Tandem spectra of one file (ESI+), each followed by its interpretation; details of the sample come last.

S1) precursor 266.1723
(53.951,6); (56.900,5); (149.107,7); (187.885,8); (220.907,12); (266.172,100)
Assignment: Composition C13H25NNaO3+; not identified further. This ion alone may not settle the call. Retention time: 4.3 min.

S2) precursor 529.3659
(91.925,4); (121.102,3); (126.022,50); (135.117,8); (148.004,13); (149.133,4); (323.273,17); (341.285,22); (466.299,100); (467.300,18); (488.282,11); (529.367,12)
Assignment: Ion C28H53N2O5S+, likely [M+NH4]+ of C28H49NO5S; structure open. (p = 0.81). Retention time: 5.2 min.
Possible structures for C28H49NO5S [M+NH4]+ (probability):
  CCOC1CCC2(C)C(CCC3C2CCC2(C)C(C(C)CCC(=O)NCCS(=O)(=O)O)CCC32)C1 (in silico) (22%)
  other (78%)

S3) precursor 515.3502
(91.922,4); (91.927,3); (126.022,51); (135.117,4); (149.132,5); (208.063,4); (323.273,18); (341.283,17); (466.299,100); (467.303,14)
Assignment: Ranked ion formulas (unconfirmed): C27H51N2O5S+ (score 0.14, explains 70%). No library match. Retention time: 5.2 min.

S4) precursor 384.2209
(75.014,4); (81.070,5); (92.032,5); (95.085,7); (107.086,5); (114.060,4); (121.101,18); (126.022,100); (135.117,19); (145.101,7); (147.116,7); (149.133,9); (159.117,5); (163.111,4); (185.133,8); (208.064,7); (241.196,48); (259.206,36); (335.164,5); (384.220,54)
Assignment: A weak lead: FA 18:4 amide of taurine, C20H33NO4S, [M+H]+. (p = 0.57). Retention time: 5.3 min.

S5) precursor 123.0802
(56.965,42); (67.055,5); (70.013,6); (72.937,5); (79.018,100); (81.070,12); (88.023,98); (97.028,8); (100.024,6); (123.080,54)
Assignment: Precursor loses C2H2O to 81.070. Ion C8H11O+, likely [M+H]+ of C8H10O; structure open. Retention time: 5.3 min.

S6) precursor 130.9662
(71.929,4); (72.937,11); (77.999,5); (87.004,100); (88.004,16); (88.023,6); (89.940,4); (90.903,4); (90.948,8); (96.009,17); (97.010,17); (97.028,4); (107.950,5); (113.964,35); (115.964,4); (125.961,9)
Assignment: Reads as iron adduct ion (FeC2H5NO2+). (p = 0.97). Retention time: 5.3 min.

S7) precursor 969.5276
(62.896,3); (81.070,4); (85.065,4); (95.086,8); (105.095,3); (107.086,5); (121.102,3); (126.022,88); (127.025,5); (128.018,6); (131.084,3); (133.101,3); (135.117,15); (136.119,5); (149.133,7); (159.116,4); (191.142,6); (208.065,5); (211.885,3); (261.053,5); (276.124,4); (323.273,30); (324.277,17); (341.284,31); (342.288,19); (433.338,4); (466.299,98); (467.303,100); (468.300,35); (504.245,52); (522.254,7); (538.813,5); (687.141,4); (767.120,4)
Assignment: Formula: undetermined. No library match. Retention time: 5.4 min.

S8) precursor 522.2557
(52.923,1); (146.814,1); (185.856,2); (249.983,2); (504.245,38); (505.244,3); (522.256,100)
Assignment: Precursor loses H2O to 504.245. Ranked ion formulas (unconfirmed): C23H40NO12+ (score 0.80, explains 58%). The first would be C23H39NO12 as [M+H]+. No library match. Retention time: 5.7 min.

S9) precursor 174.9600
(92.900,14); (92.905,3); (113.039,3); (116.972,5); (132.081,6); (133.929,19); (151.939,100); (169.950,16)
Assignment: Reads as inorganic or metal-containing ion. (p = 0.80). Retention time: 8.8 min.

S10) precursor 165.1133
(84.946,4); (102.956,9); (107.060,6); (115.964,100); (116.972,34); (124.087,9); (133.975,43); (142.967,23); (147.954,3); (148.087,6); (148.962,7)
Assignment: Best ion formula, uncertain: C8H13N4+. A better scan would help confirm this. Much of the strong signal is not assigned to this ion. Retention time: 11.9 min.

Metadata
MS platform: Q Exactive
Sample metadata: method: C18 reverse phase, positive ESI, Q Exactive; run type: standard
Project: ONR Primary Bile acids
Repository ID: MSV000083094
